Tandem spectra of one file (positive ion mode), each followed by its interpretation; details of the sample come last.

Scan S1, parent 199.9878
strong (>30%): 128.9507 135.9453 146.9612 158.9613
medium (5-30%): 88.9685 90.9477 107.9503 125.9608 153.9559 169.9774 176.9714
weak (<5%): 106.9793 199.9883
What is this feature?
Reads as inorganic or metal-containing ion. Confidence 0.80. Retention 2.9 min.

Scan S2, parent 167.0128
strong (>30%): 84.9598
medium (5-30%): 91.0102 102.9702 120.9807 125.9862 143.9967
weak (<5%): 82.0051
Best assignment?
Reads as inorganic or metal-containing ion. Confidence 0.80. Retention 2.7 min.

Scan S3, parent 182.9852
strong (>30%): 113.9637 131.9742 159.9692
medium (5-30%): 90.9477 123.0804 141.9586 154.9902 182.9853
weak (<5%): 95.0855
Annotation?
Reads as iron adduct ion (FeC5H7N2O2+). A better scan would help confirm this. Confidence 0.92. Retention 2.6 min.

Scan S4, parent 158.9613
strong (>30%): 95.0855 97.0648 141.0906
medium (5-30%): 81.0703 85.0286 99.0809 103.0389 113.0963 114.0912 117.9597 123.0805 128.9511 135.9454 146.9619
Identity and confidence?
Losses from the precursor: CH2O to 128.9511. Retention 2.7 min.

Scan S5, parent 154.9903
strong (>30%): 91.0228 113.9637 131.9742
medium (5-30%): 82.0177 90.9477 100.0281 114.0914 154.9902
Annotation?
Reads as iron adduct ion (FeC4H7N2O+). A better scan would help confirm this. Confidence 0.94. Retention 2.6 min.

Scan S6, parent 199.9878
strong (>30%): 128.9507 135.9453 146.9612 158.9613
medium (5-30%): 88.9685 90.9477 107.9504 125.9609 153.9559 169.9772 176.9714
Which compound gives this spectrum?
Reads as inorganic or metal-containing ion. Confidence 0.80. Retention 2.6 min.

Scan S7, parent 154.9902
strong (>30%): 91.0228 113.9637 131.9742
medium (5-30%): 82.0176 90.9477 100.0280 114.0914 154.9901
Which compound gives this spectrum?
Reads as iron adduct ion (FeC4H7N2O+). Confidence 0.92. Retention 2.8 min.

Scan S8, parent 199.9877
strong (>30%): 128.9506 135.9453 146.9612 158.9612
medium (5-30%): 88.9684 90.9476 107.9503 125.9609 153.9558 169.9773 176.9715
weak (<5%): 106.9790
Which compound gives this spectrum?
Reads as inorganic or metal-containing ion. Confidence 0.80. Retention 2.7 min.

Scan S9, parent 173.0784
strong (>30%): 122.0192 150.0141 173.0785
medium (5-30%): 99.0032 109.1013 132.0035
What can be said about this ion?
Tentative composition C6H14NaO4+. This spectrum alone may not be enough to confirm it. Some main peaks are unassigned, so the spectrum may be mixed. Retention 2.8 min.

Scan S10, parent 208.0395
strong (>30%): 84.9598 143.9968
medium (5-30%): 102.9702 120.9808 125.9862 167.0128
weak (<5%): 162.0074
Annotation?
Reads as calcium adduct ion (CaC7H10N3O2+). Confidence 0.80. Retention 2.6 min.

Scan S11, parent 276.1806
strong (>30%): 99.9868 135.0803 [C9H11O+ (C4H15NO4 lost)] 137.0596 [C8H9O2+ (C5H17NO3 lost)] 153.0910 195.1013 [C11H15O3+ (C2H11NO2 lost)] 213.1120 [C11H17O4+ (C2H9NO lost)]
medium (5-30%): 97.0283 [C5H5O2+ (C8H21NO3 lost)] 107.0853 [C8H11+ (C5H15NO5 lost)] 117.9974 155.0697 177.0907 [C11H13O2+ (C2H13NO3 lost)] 188.9682 211.9841 229.9946
Annotation?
Tentative composition C13H26NO5+. This spectrum alone may not be enough to confirm it. Confidence 0.76. Retention 2.7 min.

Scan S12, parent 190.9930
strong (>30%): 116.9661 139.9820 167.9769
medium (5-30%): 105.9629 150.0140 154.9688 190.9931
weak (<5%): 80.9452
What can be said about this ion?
Reads as inorganic or metal-containing ion. Confidence 0.80. Retention 2.7 min.

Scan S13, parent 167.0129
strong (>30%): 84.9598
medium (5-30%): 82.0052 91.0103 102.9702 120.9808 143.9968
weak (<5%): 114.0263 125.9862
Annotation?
Reads as inorganic or metal-containing ion. Confidence 0.80. Retention 2.9 min.

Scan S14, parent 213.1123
strong (>30%): 84.9597 97.0284 [C5H5O2+ (C6H12O2 lost)] 107.0854 [C8H11+ (C3H6O4 lost)] 109.0648 [C7H9O+ (C4H8O3 lost)] 135.0803 [C9H11O+ (C2H6O3 lost)] 137.0596 [C8H9O2+ (C3H8O2 lost)] 143.9967 153.0909 [C9H13O2+ (C2H4O2 lost)]
medium (5-30%): 93.0698 [C7H9+ (C4H8O4 lost)] 95.0491 [C6H7O+ (C5H10O3 lost)] 102.9701 125.9861 177.0910 [C11H13O2+ (2 H2O lost)] 195.1013 [C11H15O3+ (H2O lost)]
What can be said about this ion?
Likely formula C11H16O4 ([M+H]+, ion C11H17O4+). Confidence 0.73. Retention 2.7 min.

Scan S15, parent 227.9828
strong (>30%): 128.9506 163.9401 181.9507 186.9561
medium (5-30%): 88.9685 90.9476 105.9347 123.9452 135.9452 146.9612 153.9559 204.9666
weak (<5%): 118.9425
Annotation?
Reads as inorganic or metal-containing ion. Confidence 0.80. Retention 2.7 min.

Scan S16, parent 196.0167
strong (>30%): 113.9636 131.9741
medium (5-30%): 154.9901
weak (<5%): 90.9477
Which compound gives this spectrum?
Reads as inorganic or metal-containing ion. Confidence 0.80. Retention 2.8 min.

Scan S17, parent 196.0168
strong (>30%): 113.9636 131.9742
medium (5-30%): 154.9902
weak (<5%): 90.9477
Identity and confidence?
Reads as inorganic or metal-containing ion. Confidence 0.80. Retention 2.9 min.

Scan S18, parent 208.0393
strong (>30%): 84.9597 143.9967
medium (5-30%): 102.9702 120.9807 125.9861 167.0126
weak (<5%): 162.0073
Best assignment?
Reads as calcium adduct ion (CaC7H10N3O2+). Confidence 0.80. Retention 2.7 min.

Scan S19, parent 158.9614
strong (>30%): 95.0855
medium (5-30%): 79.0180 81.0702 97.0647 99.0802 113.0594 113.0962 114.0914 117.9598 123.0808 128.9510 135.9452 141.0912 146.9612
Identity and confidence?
Losses from the precursor: CH2O to 128.9510. Retention 2.6 min.

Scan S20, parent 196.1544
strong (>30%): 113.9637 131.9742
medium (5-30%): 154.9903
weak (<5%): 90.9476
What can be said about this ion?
Reads as inorganic or metal-containing ion. Confidence 0.80. Retention 2.6 min.

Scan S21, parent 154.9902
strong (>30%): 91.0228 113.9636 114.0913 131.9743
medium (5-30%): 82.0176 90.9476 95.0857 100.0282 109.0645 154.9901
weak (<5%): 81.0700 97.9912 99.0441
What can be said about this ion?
Reads as iron adduct ion (FeC4H7N2O+). A better scan would help confirm this. Confidence 0.94. Retention 2.9 min.

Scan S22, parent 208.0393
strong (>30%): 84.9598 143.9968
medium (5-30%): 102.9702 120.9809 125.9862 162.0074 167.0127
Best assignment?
Reads as calcium adduct ion (CaC7H10N3O2+). Confidence 0.80. Retention 2.9 min.

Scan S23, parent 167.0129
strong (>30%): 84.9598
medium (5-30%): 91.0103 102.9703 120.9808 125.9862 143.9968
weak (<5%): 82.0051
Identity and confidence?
Reads as inorganic or metal-containing ion. Confidence 0.80. Retention 2.6 min.

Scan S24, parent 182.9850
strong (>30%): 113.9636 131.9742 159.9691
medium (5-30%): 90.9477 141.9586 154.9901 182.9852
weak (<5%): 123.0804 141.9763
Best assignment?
Reads as inorganic or metal-containing ion. Confidence 0.80. Retention 2.8 min.

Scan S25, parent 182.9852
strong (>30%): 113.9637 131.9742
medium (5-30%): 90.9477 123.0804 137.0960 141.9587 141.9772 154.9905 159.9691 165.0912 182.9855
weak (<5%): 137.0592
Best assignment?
Reads as iron adduct ion (FeC5H7N2O2+). Confidence 0.93. Retention 2.9 min.

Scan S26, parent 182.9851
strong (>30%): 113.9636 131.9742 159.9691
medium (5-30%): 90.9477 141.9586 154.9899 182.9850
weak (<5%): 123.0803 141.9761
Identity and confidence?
Reads as iron adduct ion (FeC5H7N2O2+). A better scan would help confirm this. Confidence 0.92. Retention 2.7 min.

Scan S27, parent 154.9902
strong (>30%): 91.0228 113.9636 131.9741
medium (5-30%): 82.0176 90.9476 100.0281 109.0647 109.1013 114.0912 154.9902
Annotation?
Reads as iron adduct ion (FeC4H7N2O+). Confidence 0.92. Retention 2.7 min.

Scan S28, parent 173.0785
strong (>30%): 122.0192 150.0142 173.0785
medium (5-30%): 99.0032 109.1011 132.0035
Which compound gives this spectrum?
Tentative composition C6H14NaO4+. This spectrum alone may not be enough to confirm it. Some main peaks are unassigned, so the spectrum may be mixed. Retention 2.6 min.

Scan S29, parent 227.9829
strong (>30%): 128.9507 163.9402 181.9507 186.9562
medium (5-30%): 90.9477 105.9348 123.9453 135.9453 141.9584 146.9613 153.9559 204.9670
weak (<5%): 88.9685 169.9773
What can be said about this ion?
Reads as inorganic or metal-containing ion. Confidence 0.80. Retention 2.8 min.

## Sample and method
Mass spectrometer: Q Exactive
Run type: blank
Data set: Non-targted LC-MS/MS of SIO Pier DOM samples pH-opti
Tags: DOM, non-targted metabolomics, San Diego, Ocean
